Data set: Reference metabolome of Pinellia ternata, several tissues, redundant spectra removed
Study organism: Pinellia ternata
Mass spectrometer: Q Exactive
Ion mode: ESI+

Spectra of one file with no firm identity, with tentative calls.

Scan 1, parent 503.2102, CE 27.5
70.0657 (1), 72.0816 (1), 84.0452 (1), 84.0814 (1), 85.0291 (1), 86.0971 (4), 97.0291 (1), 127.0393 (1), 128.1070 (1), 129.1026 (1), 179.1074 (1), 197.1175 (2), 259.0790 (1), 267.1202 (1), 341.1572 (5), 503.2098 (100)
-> Neutral losses: C6H10O5 to 341.1572. By mass alone: 129.1026 C6H13N2O+, 127.0393 C6H7O3+, 97.0291 C5H5O2+, 86.0971 C5H12N+, 70.0657 C4H8N+. Often a marker: 86.0971 (leucine or isoleucine immonium), 70.0657 (proline immonium); isomers are possible.

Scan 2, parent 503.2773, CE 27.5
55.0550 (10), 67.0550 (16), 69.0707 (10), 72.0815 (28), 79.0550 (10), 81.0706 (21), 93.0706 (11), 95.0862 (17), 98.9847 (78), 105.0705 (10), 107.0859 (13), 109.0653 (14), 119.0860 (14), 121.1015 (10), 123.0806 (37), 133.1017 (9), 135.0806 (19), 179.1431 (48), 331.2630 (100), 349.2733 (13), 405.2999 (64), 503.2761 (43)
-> Peaks explained: 331.2630 C22H35O2+, 98.9847 H4O4P+. Tentative composition C25H44O8P+. Estimated probability 0.56.

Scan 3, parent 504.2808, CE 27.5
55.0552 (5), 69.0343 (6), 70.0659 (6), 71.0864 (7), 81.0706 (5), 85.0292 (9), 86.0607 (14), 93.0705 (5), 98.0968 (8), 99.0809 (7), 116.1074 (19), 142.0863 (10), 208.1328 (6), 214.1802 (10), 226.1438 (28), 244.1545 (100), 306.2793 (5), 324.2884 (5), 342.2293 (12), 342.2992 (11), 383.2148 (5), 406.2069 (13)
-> Fragment formulas: 244.1545 C12H22NO4+, 226.1438 C12H20NO3+. Tentative composition C24H42NO10+. Estimated probability 0.77.
